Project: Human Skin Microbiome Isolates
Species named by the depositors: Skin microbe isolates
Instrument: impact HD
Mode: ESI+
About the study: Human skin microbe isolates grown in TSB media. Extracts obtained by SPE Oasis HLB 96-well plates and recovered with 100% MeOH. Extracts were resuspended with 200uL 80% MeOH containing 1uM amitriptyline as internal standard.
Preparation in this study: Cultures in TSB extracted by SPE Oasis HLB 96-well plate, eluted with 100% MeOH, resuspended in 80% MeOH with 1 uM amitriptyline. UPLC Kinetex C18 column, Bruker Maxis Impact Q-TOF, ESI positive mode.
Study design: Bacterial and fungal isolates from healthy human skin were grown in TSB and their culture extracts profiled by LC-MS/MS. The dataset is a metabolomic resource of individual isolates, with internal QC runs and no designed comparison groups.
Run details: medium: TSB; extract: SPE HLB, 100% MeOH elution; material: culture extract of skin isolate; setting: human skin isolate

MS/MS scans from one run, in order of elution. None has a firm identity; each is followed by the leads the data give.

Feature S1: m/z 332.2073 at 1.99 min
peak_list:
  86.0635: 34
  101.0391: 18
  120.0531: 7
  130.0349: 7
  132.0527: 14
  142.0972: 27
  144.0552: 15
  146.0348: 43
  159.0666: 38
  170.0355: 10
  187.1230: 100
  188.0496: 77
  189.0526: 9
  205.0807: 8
Fragments with one fitting formula: 159.0666 C8H7N4+, 144.0552 C8H6N3+, 142.0972 C6H12N3O+, 101.0391 C8H5+.

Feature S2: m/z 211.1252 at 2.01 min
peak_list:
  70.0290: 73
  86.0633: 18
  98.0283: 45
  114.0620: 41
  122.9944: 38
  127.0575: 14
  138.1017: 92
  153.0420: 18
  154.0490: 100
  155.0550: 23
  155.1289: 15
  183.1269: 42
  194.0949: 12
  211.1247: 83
Unassigned.

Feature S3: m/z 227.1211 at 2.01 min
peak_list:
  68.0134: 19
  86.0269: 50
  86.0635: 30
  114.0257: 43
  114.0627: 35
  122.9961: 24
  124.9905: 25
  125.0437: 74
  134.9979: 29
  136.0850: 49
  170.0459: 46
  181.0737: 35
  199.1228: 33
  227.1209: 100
Fragments with one fitting formula: 68.0134 C3H2NO+.

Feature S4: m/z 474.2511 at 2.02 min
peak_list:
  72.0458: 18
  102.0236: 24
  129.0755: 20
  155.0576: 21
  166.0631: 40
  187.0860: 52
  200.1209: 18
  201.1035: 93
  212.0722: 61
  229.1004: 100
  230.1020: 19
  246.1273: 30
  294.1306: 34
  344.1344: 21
No annotation.

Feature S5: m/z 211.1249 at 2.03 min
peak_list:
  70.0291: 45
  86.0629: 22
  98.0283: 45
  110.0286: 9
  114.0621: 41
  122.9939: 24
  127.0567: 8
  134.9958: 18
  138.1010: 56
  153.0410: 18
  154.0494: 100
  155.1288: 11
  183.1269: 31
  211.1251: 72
No annotation.

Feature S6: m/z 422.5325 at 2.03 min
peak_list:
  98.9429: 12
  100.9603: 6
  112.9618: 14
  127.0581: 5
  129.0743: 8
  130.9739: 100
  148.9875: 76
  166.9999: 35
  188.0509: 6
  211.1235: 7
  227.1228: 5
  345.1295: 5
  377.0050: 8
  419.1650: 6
Reads as inorganic or metal-containing ion.

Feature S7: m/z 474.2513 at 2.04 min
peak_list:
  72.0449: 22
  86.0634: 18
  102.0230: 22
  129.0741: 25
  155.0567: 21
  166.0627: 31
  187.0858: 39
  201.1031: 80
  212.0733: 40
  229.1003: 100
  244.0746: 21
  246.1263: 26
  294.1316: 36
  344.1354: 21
Fragments with one fitting formula: 72.0449 C3H6NO+.

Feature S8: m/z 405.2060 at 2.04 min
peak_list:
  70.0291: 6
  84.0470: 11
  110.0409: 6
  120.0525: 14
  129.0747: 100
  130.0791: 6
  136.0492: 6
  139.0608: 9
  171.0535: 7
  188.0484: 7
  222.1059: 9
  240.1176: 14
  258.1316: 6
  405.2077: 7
Reads as magnesium adduct ion (MgC14H34N2O8Na+).
